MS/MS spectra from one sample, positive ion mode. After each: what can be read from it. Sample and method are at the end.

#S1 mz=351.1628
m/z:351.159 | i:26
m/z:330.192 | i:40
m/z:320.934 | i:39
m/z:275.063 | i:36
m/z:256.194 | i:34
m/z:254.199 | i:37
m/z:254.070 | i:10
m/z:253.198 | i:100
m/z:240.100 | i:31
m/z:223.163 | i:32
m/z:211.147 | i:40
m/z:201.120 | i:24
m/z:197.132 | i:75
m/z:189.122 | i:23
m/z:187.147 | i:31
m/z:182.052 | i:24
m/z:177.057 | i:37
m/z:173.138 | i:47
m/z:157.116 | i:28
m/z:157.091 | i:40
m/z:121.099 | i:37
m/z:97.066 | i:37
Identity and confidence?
Ion formula probably C19H27O4S+. This scan alone may not settle the call. Much of the strong signal is not assigned to this ion. Retention 251 s.

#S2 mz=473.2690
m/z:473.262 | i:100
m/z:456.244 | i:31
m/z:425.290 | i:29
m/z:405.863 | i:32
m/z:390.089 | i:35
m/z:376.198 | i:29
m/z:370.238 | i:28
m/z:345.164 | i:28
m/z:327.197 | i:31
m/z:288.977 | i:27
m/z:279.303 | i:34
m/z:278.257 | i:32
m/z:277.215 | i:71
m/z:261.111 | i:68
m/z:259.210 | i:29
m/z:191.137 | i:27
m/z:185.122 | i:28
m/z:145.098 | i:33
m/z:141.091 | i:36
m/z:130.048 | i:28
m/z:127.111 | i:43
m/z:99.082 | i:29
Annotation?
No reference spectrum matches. No confident formula. Neutral losses: NH3 to 456.244. Small ions: 99.082 C6H11O+. Retention 256 s.

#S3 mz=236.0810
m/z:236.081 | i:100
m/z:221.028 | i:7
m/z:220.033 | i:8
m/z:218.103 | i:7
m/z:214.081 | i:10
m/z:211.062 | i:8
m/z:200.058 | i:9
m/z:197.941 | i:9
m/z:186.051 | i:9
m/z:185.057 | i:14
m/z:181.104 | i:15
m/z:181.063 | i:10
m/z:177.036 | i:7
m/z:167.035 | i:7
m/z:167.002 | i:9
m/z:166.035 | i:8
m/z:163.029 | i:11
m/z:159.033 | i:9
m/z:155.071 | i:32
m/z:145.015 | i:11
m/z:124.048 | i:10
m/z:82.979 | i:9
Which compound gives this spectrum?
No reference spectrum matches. No confident formula. Neutral losses: 2 H2O to 200.058. Retention 253 s.

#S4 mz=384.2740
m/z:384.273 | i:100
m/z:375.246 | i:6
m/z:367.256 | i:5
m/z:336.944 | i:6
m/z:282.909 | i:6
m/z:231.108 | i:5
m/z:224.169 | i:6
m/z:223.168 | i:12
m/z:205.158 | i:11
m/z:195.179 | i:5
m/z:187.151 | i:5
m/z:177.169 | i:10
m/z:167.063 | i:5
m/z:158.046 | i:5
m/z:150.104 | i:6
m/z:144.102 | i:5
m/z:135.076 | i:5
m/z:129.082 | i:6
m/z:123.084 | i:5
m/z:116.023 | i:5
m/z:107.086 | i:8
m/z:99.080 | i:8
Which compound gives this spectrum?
Ion formula probably C21H38NO5+. Retention 261 s.

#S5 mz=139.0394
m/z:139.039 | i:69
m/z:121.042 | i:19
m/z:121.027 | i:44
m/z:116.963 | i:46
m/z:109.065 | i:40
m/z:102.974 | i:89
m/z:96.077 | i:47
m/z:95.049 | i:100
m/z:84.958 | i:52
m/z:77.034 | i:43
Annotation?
Composition C7H7O3+; not identified further. This scan alone may not settle the call. Much of the strong signal is not assigned to this ion. Retention 262 s.

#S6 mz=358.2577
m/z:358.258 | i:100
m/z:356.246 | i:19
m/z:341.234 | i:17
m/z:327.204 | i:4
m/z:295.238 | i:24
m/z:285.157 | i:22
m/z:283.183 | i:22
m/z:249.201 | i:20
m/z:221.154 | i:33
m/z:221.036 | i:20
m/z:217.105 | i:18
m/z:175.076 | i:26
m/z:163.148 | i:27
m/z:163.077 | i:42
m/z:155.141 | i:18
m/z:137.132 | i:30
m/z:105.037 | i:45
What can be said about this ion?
Ion formula probably C19H36NO5+. This spectrum alone may not be enough to confirm it. Retention 258 s.

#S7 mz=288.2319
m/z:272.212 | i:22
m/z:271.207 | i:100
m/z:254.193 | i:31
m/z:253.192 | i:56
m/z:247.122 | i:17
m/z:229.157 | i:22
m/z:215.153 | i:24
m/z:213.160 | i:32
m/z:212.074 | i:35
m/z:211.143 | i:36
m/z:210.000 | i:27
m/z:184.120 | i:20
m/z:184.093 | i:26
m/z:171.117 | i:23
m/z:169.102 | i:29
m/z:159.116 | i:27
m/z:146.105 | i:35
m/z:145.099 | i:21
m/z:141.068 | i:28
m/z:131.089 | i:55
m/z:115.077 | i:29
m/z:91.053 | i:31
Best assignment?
Ion formula probably C19H30NO+. Much of the strong signal is not assigned to this ion. Retention 252 s.

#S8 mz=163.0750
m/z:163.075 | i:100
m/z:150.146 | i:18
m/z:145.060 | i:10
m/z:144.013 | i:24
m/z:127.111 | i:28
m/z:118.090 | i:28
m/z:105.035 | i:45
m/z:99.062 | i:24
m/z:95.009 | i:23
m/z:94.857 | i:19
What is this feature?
C10H11O2+; most likely C10H10O2 as [M+H]+. No structure assigned. Much of the strong signal is not assigned to this ion. Retention 252 s.

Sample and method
Organism or sample type: Homo sapiens
Instrument: maXis
Clinical group: healthy
Treatment: personal products resumed
Method: C18 positive ESI, maXis Q-TOF
Time: week 8
Material: skin swab, Armpit
Dataset: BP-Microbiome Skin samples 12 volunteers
